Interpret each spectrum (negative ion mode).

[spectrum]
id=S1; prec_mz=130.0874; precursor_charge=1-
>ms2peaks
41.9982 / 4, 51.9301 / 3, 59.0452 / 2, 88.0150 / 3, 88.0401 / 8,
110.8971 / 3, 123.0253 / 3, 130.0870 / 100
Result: C6H12NO2-; most likely C6H13NO2 as [M-H]-. No structure assigned. Retention 9.7 min. CE 35.

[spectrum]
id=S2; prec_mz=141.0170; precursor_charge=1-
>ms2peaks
59.0136 / 100 = C2H3O2- loss of C2H3NaO2
Result: Ion formula C4H6NaO4-; adduct and structure open. Another ion of the same compound would help confirm this. Retention 9.8 min. CE 35.

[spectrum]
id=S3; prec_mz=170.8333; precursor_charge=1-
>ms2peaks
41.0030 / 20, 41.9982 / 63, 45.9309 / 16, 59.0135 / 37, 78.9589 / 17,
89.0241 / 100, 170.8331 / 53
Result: No formula scored well. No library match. Retention 9.8 min. CE 35.

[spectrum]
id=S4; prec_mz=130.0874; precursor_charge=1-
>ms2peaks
41.9982 / 4 = CNO- loss of C5H12O, 42.3850 / 2, 63.4351 / 2, 77.3667 / 3, 88.0401 / 32 = C3H6NO2- loss of C3H6,
103.3571 / 3, 113.4463 / 3, 130.0870 / 100 = C6H12NO2- (precursor)
Result: C6H12NO2-; most likely C6H13NO2 as [M-H]-. No structure assigned. Class: Carboxylic acids and derivatives. This scan alone may not settle the call. Retention 9.8 min. CE 35.
Possible structures for C6H13NO2 [M-H]- (probability): 2-(propan-2-ylamino)propanoic acid, CC(C)NC(C)C(=O)O (0.35); 2-(propylamino)propanoic acid, CCCNC(C)C(=O)O (0.05); other (0.60)

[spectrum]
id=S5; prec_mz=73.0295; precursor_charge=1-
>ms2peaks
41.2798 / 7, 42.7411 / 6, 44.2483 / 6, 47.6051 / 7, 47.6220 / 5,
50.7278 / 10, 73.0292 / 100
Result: Ion formula C3H5O2-; adduct and structure open. This scan alone may not settle the call. Retention 9.8 min. CE 35.

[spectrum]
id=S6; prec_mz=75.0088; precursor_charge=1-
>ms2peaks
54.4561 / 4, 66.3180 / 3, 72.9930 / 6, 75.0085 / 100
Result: Ion formula C2H3O3-; adduct and structure open. This scan alone may not settle the call. Retention 9.8 min. CE 35.

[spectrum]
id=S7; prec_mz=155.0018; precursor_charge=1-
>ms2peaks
59.0136 / 100 = C2H3O2- loss of CH4O3S
Result: Ion formula probably C3H7O5S-. The call may need more than this one scan. Retention 9.8 min. CE 35.
Possible structures for C3H8O5S [M-H]- (probability): LLQ, O=S(=O)(O)CC(O)CO (0.45); 2,2-dihydroxypropane-1-sulfonic acid, CC(O)(O)CS(=O)(=O)O (0.03); other (0.52)

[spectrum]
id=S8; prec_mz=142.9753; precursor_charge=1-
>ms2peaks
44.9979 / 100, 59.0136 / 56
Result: Likely salt cluster ion: C3H4O4K-. Retention 9.8 min. CE 35.

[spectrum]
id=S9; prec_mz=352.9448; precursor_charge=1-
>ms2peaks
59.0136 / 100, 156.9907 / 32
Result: Likely salt cluster ion: C6H12O10PK2-. Retention 9.8 min. CE 35.

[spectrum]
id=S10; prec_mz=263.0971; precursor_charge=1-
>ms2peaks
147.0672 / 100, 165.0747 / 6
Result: Tentative formulas, best first: C12H15N4OS- 0.89. The first would be C12H16N4OS as [M-H]-. Assuming C12H15N4OS-: main product ions: 165.0747 C10H13S-, 147.0672 C7H7N4-. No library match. Retention 9.8 min. CE 35.

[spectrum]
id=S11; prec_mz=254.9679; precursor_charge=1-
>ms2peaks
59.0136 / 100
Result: Likely salt cluster ion: C6H9O6K2-. Retention 9.8 min. CE 35.

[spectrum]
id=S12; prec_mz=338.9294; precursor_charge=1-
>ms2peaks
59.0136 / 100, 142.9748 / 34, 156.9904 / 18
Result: Likely salt cluster ion: C5H10O10PK2-. Retention 9.9 min. CE 35.

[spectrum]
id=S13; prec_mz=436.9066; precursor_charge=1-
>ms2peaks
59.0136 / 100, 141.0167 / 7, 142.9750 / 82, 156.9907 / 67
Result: Likely salt cluster ion: C5H7O14PNa5-. Retention 9.9 min. CE 35.

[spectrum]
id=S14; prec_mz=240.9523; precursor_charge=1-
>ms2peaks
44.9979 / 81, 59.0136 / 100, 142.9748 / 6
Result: Likely salt cluster ion: C5H7O6K2-. Retention 9.9 min. CE 35.

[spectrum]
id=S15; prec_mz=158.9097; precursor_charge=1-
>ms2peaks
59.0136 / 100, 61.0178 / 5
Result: Reads as inorganic or metal-containing ion. This scan alone may not settle the call. The spectrum may be mixed. Retention 9.9 min. CE 35.

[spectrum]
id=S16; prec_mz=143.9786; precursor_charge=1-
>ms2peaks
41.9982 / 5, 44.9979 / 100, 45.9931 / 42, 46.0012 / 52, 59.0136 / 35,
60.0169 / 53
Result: Losses from the precursor: H3PO4 to 46.0012. No formula scored well. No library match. Retention 9.9 min. CE 35.

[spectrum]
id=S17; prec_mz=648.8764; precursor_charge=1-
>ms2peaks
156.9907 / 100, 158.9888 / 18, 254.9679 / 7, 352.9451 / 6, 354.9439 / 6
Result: Likely salt cluster ion: C11H13O18Na6K2-. Retention 9.9 min. CE 35.

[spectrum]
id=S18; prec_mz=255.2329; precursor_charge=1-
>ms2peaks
59.0136 / 100 = C2H3O2- loss of C14H28
Result: C16H31O2-; most likely C16H32O2 as [M-H]-. No structure assigned. The spectrum may be mixed. Retention 9.9 min. CE 35.
Possible structures for C16H32O2 [M-H]- (probability): Palmitic acid, CCCCCCCCCCCCCCCC(=O)O (0.30); Tetradecyl acetate, CCCCCCCCCCCCCCOC(C)=O (0.07); other (0.63)

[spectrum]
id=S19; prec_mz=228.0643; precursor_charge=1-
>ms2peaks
59.0136 / 6 = C2H3O2- loss of C4H12NO4P, 130.0870 / 100 = C6H12NO2- loss of H3PO4
Result: Ion formula probably C6H15NO6P-. Retention 9.9 min. CE 35.

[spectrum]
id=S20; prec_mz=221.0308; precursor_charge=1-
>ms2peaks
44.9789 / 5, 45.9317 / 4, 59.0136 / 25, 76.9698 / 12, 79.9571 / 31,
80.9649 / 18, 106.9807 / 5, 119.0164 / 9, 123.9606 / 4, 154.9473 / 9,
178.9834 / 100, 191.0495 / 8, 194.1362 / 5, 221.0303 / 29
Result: Reads as inorganic or metal-containing ion. Retention 10.0 min. CE 35.

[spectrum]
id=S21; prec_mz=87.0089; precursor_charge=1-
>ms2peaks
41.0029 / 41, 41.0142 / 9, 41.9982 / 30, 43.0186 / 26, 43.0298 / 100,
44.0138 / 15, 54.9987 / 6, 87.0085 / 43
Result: Ion formula C3H3O3-; adduct and structure open. The spectrum may be mixed. Retention 10.0 min. CE 35.

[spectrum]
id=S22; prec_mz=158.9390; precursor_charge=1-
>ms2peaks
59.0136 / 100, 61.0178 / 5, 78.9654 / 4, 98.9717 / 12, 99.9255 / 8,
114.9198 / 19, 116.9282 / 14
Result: Reads as inorganic or metal-containing ion. This scan alone may not settle the call. The spectrum may be mixed. Retention 10.0 min. CE 35.

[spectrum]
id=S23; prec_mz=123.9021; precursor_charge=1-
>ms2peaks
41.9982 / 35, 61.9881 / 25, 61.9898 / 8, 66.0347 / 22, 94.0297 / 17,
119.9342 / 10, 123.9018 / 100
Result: No formula scored well. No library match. Retention 10.1 min. CE 35.

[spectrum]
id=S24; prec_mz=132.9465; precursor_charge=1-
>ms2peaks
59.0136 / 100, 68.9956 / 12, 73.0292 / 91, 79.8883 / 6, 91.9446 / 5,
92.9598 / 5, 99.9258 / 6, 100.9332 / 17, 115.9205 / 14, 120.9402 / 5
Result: Losses from the precursor: NH3 to 115.9205. No formula scored well. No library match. Retention 10.1 min. CE 35.

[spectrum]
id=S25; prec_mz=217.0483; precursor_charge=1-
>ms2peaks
59.0136 / 100 = C2H3O2- loss of C4H11ClO4, 174.9922 / 7
Result: [M+Cl]- of C6H14O6; probably Mannitol, OCC(O)C(O)C(O)C(O)CO or a near isomer. Class: Organooxygen compounds. The spectrum may be mixed. Retention 10.2 min. CE 35.
Possible structures for C6H14O6 [M+Cl]- (probability): Mannitol, OCC(O)C(O)C(O)C(O)CO (0.77); 2-(hydroxymethyl)pentane-1,2,3,4,5-pentol, OCC(O)C(O)C(O)(CO)CO (0.04); other (0.19)

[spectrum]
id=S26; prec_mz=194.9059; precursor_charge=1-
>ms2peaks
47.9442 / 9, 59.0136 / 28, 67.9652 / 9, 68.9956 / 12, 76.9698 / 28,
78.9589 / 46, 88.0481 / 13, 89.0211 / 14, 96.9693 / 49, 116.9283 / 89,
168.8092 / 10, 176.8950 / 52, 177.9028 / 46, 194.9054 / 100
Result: Reads as inorganic or metal-containing ion. Retention 10.2 min. CE 35.

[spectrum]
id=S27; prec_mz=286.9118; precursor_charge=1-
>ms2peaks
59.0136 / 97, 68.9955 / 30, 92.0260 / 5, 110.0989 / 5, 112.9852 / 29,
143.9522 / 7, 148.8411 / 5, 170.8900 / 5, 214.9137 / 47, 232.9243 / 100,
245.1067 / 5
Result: Reads as inorganic or metal-containing ion. Retention 10.2 min. CE 35.

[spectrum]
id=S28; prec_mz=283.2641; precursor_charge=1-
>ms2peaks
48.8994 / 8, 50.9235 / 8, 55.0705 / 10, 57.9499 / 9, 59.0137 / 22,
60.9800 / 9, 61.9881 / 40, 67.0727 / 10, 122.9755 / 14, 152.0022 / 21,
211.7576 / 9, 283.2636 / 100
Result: Ion formula probably C18H35O2-. Retention 10.2 min. CE 35.

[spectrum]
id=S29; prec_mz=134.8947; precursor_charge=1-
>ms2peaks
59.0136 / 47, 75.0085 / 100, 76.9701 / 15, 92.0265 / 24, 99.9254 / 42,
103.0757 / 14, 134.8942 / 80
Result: No formula scored well. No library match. The spectrum may be mixed. Retention 10.2 min. CE 35.

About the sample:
Species: Homo sapiens
Instrument: Thermo Orbitrap Fusion Lumos Tribrid
Preparation in this study: Metabolomics by HILIC and reversed-phase LC-MS on Orbitrap Fusion Lumos, positive and negative ionization modes.
Run details: treatment: untreated control; method: HILIC negative mode; health: leukemia, short-term responder to CD19 CAR T therapy; material: CAR-T cells
Study: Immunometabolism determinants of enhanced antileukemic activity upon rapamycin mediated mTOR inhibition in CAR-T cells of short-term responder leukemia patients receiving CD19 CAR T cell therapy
